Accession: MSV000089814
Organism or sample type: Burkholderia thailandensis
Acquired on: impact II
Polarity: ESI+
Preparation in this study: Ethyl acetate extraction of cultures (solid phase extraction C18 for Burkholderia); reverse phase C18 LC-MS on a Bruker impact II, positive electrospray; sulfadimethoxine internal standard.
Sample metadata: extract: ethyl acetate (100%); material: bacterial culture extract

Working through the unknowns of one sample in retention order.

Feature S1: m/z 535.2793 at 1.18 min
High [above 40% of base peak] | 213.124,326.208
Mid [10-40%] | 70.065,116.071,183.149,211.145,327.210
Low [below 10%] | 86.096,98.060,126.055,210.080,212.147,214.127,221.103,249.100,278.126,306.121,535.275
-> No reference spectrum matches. No confident formula. Low-mass fragments fit 116.071 C5H10NO2+, 86.096 C5H12N+, 70.065 C4H8N+. Commonly read as 70.065 (proline immonium), though other structures fit.

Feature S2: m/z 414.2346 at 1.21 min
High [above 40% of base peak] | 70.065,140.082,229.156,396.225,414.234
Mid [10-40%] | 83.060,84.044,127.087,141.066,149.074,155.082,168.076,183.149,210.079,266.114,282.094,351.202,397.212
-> Likely formula C18H31N5O6 ([M+H]+, ion C18H32N5O6+). Likely class: Polypeptides. Estimated probability 1.00.
Fragment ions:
- m/z 70.065 C4H8N+
- m/z 83.060 C4H7N2+
- m/z 84.044 C4H6NO+
- m/z 127.087 C6H11N2O+
- m/z 140.082 C6H10N3O+
- m/z 141.066 C6H9N2O2+
- m/z 155.082 C7H11N2O2+
- m/z 168.076 C7H10N3O2+
- m/z 183.149 C10H19N2O+
- m/z 210.079 C13H10N2O+•
- m/z 266.114 C12H16N3O4+ (C6H16N2O2 lost)
- m/z 351.202 C17H27N4O4+ (CH5NO2 lost)
- m/z 396.225 C18H30N5O5+ (H2O lost)
- m/z 414.234 C18H32N5O6+ precursor

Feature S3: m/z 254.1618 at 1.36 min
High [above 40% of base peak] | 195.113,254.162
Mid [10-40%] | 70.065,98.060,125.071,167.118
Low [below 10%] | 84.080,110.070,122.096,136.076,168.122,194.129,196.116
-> [M+H]+ of C11H19N5O2; a weak lead is Verpacamide A, NC(N)=NCCCC1NC(=O)C2CCCN2C1=O or something close to it. Estimated probability 0.68.
Possible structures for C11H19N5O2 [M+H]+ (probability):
- Verpacamide A, NC(N)=NCCCC1NC(=O)C2CCCN2C1=O (0.68)
- other (0.32)
Fragment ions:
- m/z 70.065 C4H8N+ (C7H12N4O2 lost)
- m/z 84.080 C5H10N+ (C6H10N4O2 lost)
- m/z 98.060 C5H8NO+ (C6H12N4O lost)
- m/z 122.096 C8H12N+ (C3H8N4O2 lost)
- m/z 125.071 C6H9N2O+ (C5H11N3O lost)
- m/z 136.076 C8H10NO+ (C3H10N4O lost)
- m/z 167.118 C9H15N2O+ (C2H5N3O lost)
- m/z 194.129 C10H16N3O+ (CH4N2O lost)
- m/z 195.113 C10H15N2O2+ (CH5N3 lost)
- m/z 254.162 C11H20N5O2+ precursor

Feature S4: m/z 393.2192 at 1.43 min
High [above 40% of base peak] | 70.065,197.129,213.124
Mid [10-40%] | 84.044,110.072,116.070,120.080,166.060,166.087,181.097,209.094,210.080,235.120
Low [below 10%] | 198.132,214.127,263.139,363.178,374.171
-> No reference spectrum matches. No confident formula. Low-mass fragments fit 166.087 C9H12NO2+, 116.070 C5H10NO2+, 84.044 C4H6NO+, 70.065 C4H8N+. Commonly read as 70.065 (proline immonium), though other structures fit.

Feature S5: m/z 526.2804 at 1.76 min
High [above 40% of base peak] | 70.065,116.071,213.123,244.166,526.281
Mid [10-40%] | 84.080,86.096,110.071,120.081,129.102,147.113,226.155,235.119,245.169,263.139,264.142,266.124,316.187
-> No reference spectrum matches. No confident formula. Low-mass fragments fit 147.113 C6H15N2O2+, 129.102 C6H13N2O+, 120.081 C8H10N+, 116.071 C5H10NO2+, 110.071 C5H8N3+, 86.096 C5H12N+, 70.065 C4H8N+. Commonly read as 120.081 (phenylalanine immonium), 110.071 (histidine immonium), 86.096 (leucine or isoleucine immonium), though other structures fit.

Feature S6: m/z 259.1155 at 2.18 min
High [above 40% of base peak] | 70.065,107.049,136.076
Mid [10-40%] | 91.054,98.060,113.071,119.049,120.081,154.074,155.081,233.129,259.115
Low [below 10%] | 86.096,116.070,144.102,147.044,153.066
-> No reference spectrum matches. Formula candidates: C8H15N6O4+ (score 0.23, explains 85%). Low-mass fragments fit 155.081 C7H11N2O2+, 153.066 C7H9N2O2+, 136.076 C8H10NO+, 120.081 C8H10N+, 113.071 C5H9N2O+, 107.049 C7H7O+, 98.060 C5H8NO+, 91.054 C7H7+, 70.065 C4H8N+. Commonly read as 136.076 (tyrosine immonium), 120.081 (phenylalanine immonium), 70.065 (proline immonium), though other structures fit.

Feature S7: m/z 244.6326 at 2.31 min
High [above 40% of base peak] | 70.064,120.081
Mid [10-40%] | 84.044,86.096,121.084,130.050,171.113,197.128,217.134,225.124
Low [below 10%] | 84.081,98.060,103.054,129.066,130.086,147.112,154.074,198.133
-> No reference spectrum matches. No confident formula.

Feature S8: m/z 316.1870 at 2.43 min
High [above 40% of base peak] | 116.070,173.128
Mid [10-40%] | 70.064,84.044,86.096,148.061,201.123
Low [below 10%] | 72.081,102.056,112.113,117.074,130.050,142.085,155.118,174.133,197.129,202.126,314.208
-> Likely formula C14H25N3O5 ([M+H]+, ion C14H26N3O5+). Estimated probability 0.96.
Possible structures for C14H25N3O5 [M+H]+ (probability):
- Ser-Ile-Pro, CCC(C)C(NC(=O)C(N)CO)C(=O)N1CCCC1C(=O)O (0.22)
- Ser-Leu-Pro, CC(C)CC(NC(=O)C(N)CO)C(=O)N1CCCC1C(=O)O (0.17)
- other (0.61)
Fragment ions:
- m/z 70.064 C4H8N+
- m/z 72.081 C4H10N+
- m/z 84.044 C4H6NO+
- m/z 86.096 C5H12N+
- m/z 102.056 C4H8NO2+
- m/z 116.070 C5H10NO2+
- m/z 130.050 C5H8NO3+ (C9H18N2O2 lost)
- m/z 142.085 C7H12NO2+ (C7H14N2O3 lost)
- m/z 148.061 C5H10NO4+ (C9H16N2O lost)
- m/z 155.118 C8H15N2O+ (C6H11NO4 lost)
- m/z 173.128 C8H17N2O2+ (C6H9NO3 lost)
- m/z 197.129 C10H17N2O2+ (C4H9NO3 lost)
- m/z 201.123 C9H17N2O3+ (C5H9NO2 lost)

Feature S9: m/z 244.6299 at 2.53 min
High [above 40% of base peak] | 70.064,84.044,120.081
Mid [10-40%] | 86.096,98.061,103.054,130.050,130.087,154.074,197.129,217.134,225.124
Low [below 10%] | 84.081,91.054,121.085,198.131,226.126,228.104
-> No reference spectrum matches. No confident formula.

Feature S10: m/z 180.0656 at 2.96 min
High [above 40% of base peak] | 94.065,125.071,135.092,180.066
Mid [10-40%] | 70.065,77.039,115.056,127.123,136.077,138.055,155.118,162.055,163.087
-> 4-Acetamidobenzoic acid, CC(=O)Nc1ccc(C(=O)O)cc1; C9H9NO3, [M+H]+. No standard was run.

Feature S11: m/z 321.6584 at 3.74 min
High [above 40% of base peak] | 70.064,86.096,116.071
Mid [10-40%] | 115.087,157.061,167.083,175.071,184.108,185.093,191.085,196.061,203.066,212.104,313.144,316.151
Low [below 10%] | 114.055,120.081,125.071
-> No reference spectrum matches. No confident formula. Low-mass fragments fit 120.081 C8H10N+, 116.071 C5H10NO2+, 115.087 C5H11N2O+, 114.055 C5H8NO2+, 86.096 C5H12N+. Commonly read as 86.096 (leucine or isoleucine immonium), though other structures fit.

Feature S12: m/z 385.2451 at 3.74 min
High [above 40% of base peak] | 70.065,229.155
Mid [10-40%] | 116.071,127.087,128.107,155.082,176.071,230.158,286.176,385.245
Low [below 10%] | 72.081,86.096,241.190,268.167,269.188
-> Tentative composition C18H33N4O5+. This ion alone may not settle the call. Estimated probability 0.86.
Fragment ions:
- m/z 70.065 C4H8N+
- m/z 72.081 C4H10N+
- m/z 86.096 C5H12N+
- m/z 116.071 C5H10NO2+
- m/z 127.087 C6H11N2O+
- m/z 128.107 C7H14NO+
- m/z 155.082 C7H11N2O2+
- m/z 176.071 C10H10NO2+
- m/z 229.155 C11H21N2O3+ (C7H12N2O2 lost)
- m/z 286.176 C13H24N3O4+ (C5H9NO lost)
- m/z 385.245 C18H33N4O5+ precursor

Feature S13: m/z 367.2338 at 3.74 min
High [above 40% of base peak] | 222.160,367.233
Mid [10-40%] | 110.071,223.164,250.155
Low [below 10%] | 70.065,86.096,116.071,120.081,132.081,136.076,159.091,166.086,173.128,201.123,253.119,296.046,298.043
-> Likely formula C18H30N4O4 ([M+H]+, ion C18H31N4O4+). Estimated probability 0.86.
Fragment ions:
- m/z 70.065 C4H8N+
- m/z 86.096 C5H12N+
- m/z 110.071 C5H8N3+
- m/z 120.081 C8H10N+
- m/z 136.076 C8H10NO+
- m/z 159.091 C10H11N2+
- m/z 166.086 C9H12NO2+
- m/z 173.128 C8H17N2O2+ (C10H14N2O2 lost)
- m/z 201.123 C9H17N2O3+ (C9H14N2O lost)
- m/z 222.160 C12H20N3O+ (C6H11NO3 lost)
- m/z 250.155 C13H20N3O2+ (C5H11NO2 lost)
- m/z 253.119 C12H17N2O4+ (C6H14N2 lost)
- m/z 367.233 C18H31N4O4+ precursor

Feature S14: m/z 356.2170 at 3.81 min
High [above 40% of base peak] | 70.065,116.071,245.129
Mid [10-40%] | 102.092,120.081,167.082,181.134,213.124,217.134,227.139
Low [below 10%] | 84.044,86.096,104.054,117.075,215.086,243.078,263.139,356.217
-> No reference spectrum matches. Formula candidates: C17H30N3O5+ (score 0.12, explains 65%). Low-mass fragments fit 167.082 C8H11N2O2+, 120.081 C8H10N+, 116.071 C5H10NO2+, 84.044 C4H6NO+, 70.065 C4H8N+. Commonly read as 120.081 (phenylalanine immonium), 70.065 (proline immonium), though other structures fit.

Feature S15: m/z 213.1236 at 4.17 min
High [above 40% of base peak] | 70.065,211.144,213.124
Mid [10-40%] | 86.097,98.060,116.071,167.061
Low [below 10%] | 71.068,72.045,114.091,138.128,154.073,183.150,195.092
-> Likely formula C10H16N2O3 ([M+H]+, ion C10H17N2O3+). Likely class: Carboxylic acids and derivatives. Estimated probability 0.98.
Possible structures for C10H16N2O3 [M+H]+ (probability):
- Pro-Pro, O=C(O)C1CCCN1C(=O)C1CCCN1 (0.49)
- other (0.51)
Fragment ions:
- m/z 70.065 C4H8N+ (C6H9NO3 lost)
- m/z 86.097 C5H12N+ (C5H5NO3 lost)
- m/z 98.060 C5H8NO+ (C5H9NO2 lost)
- m/z 114.091 C6H12NO+ (C4H5NO2 lost)
- m/z 116.071 C5H10NO2+ (C5H7NO lost)
- m/z 138.128 C9H16N+ (CHNO3 lost)
- m/z 213.124 C10H17N2O3+ precursor

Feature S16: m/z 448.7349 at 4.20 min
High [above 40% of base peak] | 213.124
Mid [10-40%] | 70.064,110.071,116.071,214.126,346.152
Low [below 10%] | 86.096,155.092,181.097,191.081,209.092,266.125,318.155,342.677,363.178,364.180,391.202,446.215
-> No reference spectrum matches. No confident formula. Low-mass fragments fit 155.092 C6H11N4O+, 116.071 C5H10NO2+, 110.071 C5H8N3+.

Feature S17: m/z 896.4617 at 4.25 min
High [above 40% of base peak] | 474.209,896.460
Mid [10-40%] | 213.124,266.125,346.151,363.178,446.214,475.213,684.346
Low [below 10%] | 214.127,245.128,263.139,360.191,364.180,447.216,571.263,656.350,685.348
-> Tentative composition C42H62N11O11+. Estimated probability 0.56.
Fragment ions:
- m/z 213.124 C10H17N2O3+
- m/z 245.128 C14H17N2O2+
- m/z 263.139 C14H19N2O3+
- m/z 266.125 C11H16N5O3+
- m/z 360.191 C19H26N3O4+
- m/z 684.346 C32H46N9O8+
- m/z 896.460 C42H62N11O11+ precursor

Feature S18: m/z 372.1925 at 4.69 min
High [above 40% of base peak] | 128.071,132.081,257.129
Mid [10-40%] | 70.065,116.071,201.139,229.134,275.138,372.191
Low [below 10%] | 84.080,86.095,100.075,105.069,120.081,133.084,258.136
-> Likely formula C20H25N3O4 ([M+H]+, ion C20H26N3O4+). Estimated probability 0.73.
Fragment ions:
- m/z 70.065 C4H8N+
- m/z 84.080 C5H10N+
- m/z 105.069 C8H9+
- m/z 116.071 C5H10NO2+
- m/z 120.081 C8H10N+
- m/z 128.071 C6H10NO2+
- m/z 132.081 C9H10N+
- m/z 201.139 C13H17N2+ (C7H9NO4 lost)
- m/z 229.134 C14H17N2O+ (C6H9NO3 lost)
- m/z 257.129 C15H17N2O2+ (C5H9NO2 lost)
- m/z 275.138 C15H19N2O3+ (C5H7NO lost)
- m/z 372.191 C20H26N3O4+ precursor

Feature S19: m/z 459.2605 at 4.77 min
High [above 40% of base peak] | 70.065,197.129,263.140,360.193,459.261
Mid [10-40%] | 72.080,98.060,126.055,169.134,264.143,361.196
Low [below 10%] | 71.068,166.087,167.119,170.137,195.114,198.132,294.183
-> Likely formula C24H34N4O5 ([M+H]+, ion C24H35N4O5+). Estimated probability 1.00.
Possible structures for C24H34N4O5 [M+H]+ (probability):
- CC(C)C(N)C(=O)N1CCCC1C(=O)N1CCCC1C(=O)NC(Cc1ccccc1)C(=O)O (in silico) (0.22)
- other (0.78)
Fragment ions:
- m/z 70.065 C4H8N+
- m/z 72.080 C4H10N+
- m/z 98.060 C5H8NO+
- m/z 126.055 C6H8NO2+
- m/z 169.134 C9H17N2O+
- m/z 197.129 C10H17N2O2+
- m/z 459.261 C24H35N4O5+ precursor

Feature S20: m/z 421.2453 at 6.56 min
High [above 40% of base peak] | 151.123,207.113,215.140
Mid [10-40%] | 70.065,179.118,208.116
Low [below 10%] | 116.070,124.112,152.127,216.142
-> Likely formula C21H32N4O5 ([M+H]+, ion C21H33N4O5+). Likely class: Carboxylic acids and derivatives. Estimated probability 0.84.
Fragment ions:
- m/z 70.065 C4H8N+
- m/z 116.070 C5H10NO2+
- m/z 151.123 C9H15N2+
- m/z 179.118 C10H15N2O+
- m/z 207.113 C11H15N2O2+
- m/z 215.140 C10H19N2O3+

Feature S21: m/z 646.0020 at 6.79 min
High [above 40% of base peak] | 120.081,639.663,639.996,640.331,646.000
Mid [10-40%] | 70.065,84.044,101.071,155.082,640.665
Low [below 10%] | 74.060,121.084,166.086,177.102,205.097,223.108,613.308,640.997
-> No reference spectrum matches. No confident formula. Low-mass fragments fit 155.082 C7H11N2O2+, 120.081 C8H10N+, 101.071 C4H9N2O+, 84.044 C4H6NO+, 70.065 C4H8N+. Commonly read as 120.081 (phenylalanine immonium), 70.065 (proline immonium), though other structures fit.

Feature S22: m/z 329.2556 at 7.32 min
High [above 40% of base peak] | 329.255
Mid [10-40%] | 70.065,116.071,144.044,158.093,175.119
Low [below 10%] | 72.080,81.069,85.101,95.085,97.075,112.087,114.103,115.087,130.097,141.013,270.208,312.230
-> [M+H]+ of C16H32N4O3; a weak lead is C10:0 N-Acyl Arginine, CCCCCCCCCC(=O)NC(CCCNC(=N)N)C(=O)O or something close to it. This structure is predicted, not taken from a compound database. Likely class: Carboxylic acids and derivatives. Estimated probability 0.50.
Possible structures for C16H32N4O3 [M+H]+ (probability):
- C10:0 N-Acyl Arginine, CCCCCCCCCC(=O)NC(CCCNC(=N)N)C(=O)O (in silico) (0.50)
- other (0.50)
Fragment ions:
- m/z 70.065 C4H8N+
- m/z 72.080 C4H10N+
- m/z 81.069 C6H9+
- m/z 85.101 C6H13+
- m/z 95.085 C7H11+
- m/z 97.075 C5H9N2+
- m/z 112.087 C5H10N3+
- m/z 114.103 C5H12N3+
- m/z 115.087 C5H11N2O+
- m/z 116.071 C5H10NO2+
- m/z 130.097 C5H12N3O+ (C11H21NO2 lost)
- m/z 144.044 C9H6NO+ (C7H27N3O2 lost)
- m/z 158.093 C6H12N3O2+ (C10H21NO lost)
- m/z 175.119 C6H15N4O2+ (C10H18O lost)
- m/z 329.255 C16H33N4O3+ precursor

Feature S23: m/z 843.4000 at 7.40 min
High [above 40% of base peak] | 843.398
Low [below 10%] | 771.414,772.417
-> Likely formula C41H56N8O10 ([M+Na]+, ion C41H56N8NaO10+). This ion alone may not settle the call. Estimated probability 0.80.
Fragment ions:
- m/z 771.414 C39H56N8NaO7+ (C2O3 lost)
- m/z 843.398 C41H56N8NaO10+ precursor

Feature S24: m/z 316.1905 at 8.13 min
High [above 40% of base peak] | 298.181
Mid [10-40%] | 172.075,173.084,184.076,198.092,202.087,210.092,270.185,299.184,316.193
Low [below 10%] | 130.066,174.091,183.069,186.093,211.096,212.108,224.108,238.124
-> Likely formula C19H25NO3 ([M+H]+, ion C19H26NO3+).

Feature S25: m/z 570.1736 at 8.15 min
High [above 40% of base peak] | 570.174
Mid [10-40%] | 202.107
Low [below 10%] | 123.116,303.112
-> Likely formula C23H37N3O6S3 ([M+Na]+, ion C23H37N3NaO6S3+). Likely class: Peptidomimetics. This ion alone may not settle the call. Estimated probability 0.87.
Fragment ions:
- m/z 123.116 C9H15+
- m/z 202.107 C9H16NO4+
- m/z 303.112 C19H15N2O2+
- m/z 570.174 C23H37N3NaO6S3+ precursor
